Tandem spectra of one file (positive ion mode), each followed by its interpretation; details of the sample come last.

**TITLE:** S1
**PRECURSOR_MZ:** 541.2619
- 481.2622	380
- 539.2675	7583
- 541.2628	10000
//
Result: Best ion formula, uncertain: C22H46KO12+. A better scan would help confirm this. It comes off at 3.0 min.

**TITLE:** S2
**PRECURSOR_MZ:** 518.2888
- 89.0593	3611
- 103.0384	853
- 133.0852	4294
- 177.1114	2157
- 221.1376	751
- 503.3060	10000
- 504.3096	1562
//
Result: Low-mass fragments fit 103.0384 C4H7O3+, 89.0593 C4H9O2+. Possible markers: 89.0593 (polyethylene glycol unit). It comes off at 3.0 min.

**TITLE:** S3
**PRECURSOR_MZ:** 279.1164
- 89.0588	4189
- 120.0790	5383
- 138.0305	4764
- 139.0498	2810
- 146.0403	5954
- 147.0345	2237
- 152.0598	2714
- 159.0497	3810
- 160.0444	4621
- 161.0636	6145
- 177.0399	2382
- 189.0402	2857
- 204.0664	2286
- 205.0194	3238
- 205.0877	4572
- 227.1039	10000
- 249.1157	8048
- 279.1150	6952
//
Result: Low-mass fragments fit 139.0498 C6H7N2O2+, 89.0588 C4H9O2+. Possible markers: 89.0588 (polyethylene glycol unit). It comes off at 3.0 min.

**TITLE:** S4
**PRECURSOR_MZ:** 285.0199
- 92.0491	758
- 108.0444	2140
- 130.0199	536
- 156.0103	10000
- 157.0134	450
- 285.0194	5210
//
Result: [M+H]+ of C10H9ClN4O2S, probably Sulfachloropyridazine, Nc1ccc(S(=O)(=O)Nc2ccc(Cl)nn2)cc1. It comes off at 3.1 min.
Possible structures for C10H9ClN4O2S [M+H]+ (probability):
  Sulfachloropyridazine, Nc1ccc(S(=O)(=O)Nc2ccc(Cl)nn2)cc1, p=88%
  Sulfaclozine, Nc1ccc(S(=O)(=O)Nc2cncc(Cl)n2)cc1, p=4%
  not listed, p=8%
Assigned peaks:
  92.0491 C6H6N+ from *c1ccc(N)cc1
  108.0444 C6H6NO+
  156.0103 C6H6NO2S+ from *S(=O)(=O)c1ccc(N)cc1
  285.0194 precursor

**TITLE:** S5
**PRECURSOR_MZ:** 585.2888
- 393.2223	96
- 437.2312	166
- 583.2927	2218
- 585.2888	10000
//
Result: Best ion formula, uncertain: C24H50KO13+. Another ion of the same compound would help confirm this. It comes off at 3.1 min.

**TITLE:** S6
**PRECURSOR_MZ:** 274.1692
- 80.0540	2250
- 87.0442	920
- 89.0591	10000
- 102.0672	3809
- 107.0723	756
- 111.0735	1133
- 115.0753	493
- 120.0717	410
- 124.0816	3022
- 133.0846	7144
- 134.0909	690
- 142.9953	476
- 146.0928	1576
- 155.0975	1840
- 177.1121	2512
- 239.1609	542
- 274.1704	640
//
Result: Unknown. It comes off at 3.1 min.

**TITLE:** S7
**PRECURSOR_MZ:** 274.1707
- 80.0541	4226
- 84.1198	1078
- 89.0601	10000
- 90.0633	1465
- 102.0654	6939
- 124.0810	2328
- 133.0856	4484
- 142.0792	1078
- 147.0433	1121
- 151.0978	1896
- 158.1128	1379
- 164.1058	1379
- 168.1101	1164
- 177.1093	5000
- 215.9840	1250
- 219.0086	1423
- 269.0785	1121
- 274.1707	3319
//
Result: Low-mass fragments fit 102.0654 C3H8N3O+. It comes off at 3.1 min.

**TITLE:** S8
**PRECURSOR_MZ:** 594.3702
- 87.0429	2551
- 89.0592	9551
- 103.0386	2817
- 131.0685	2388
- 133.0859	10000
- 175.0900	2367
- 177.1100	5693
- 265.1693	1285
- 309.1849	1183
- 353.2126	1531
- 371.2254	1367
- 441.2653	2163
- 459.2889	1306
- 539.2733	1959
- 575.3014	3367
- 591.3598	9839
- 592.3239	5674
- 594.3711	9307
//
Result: Best ion formula, uncertain: C25H56NO14+. A better scan would help confirm this. It comes off at 3.1 min.

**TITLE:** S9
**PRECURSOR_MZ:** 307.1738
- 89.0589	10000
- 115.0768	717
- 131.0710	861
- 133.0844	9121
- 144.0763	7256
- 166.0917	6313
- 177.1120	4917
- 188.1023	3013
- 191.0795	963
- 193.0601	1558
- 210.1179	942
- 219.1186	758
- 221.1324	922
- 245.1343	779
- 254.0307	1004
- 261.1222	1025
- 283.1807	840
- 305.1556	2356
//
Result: Low-mass fragments fit 89.0589 C4H9O2+. Possible markers: 89.0589 (polyethylene glycol unit). It comes off at 3.2 min.

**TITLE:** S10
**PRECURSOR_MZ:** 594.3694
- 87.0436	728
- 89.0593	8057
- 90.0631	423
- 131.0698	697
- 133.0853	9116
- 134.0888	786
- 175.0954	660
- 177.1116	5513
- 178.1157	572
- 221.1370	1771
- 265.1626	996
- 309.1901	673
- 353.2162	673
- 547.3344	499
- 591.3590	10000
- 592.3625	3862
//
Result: Likely formula C25H52O14 ([M+NH4]+, ion C25H56NO14+). It comes off at 3.2 min.
Possible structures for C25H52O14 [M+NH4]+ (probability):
  OCCOCCOCCOCCOCCOCCOCCOCCOCCOCCOCCOCCOCO (in silico), p=8%
  OCCOCCOCCOCCOCCOCCOCCOCCOCCOCCOCCOCC(O)CO (in silico), p=5%
  not listed, p=87%
Assigned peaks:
  87.0436 C4H7O2+
  89.0593 C4H9O2+
  131.0698 C6H11O3+
  133.0853 C6H13O3+
  175.0954 C8H15O4+
  177.1116 C8H17O4+
  221.1370 C10H21O5+
  265.1626 C12H25O6+
  309.1901 C14H29O7+
  547.3344 C24H51O13+

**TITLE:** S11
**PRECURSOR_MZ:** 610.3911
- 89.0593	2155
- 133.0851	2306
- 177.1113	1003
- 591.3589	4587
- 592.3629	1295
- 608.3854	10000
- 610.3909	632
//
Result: [M+NH4]+ of C26H54O14, probably HO-PEG13-OH, OCCOCCOCCOCCOCCOCCOCCOCCOCCOCCOCCOCCOCCO. What was isolated is the M+2 isotope of that ion. It comes off at 3.2 min.

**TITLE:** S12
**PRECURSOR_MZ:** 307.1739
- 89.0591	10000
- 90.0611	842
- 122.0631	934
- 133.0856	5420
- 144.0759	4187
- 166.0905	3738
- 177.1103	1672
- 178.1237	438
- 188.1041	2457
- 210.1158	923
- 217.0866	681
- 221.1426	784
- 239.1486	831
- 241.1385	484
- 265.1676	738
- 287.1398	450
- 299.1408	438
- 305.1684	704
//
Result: Low-mass fragments fit 144.0759 C5H10N3O2+, 89.0591 C4H9O2+. Possible markers: 89.0591 (polyethylene glycol unit). It comes off at 3.2 min.

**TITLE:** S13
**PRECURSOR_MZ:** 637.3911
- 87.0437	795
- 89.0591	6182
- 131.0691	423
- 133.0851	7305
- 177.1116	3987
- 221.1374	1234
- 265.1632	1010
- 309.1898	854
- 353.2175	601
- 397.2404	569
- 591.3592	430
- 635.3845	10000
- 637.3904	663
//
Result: [M+H]+ of C28H58O15; best candidate, uncertain: HO-PEG14-OH, OCCOCCOCCOCCOCCOCCOCCOCCOCCOCCOCCOCCOCCOCCO. What was isolated is the M+2 isotope of that ion. It comes off at 3.2 min.

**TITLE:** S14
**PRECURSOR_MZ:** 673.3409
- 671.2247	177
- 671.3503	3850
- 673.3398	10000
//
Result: Best ion formula, uncertain: C28H58KO15+. Another ion of the same compound would help confirm this. It comes off at 3.2 min.

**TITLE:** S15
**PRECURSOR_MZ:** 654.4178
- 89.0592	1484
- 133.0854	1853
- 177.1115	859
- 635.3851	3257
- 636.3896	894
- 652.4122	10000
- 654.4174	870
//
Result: [M+NH4]+ of C28H58O15, probably HO-PEG14-OH, OCCOCCOCCOCCOCCOCCOCCOCCOCCOCCOCCOCCOCCOCCO. What was isolated is the M+2 isotope of that ion. It comes off at 3.2 min.

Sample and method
Organism or sample type: Homo sapiens
Instrument: maXis
Study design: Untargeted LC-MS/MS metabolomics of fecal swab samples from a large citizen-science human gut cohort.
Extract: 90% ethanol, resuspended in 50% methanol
Material: feces
Clinical group: unhealthy (not otherwise specified)
Study: AmericanGut3K dataset
Tags: Fecal
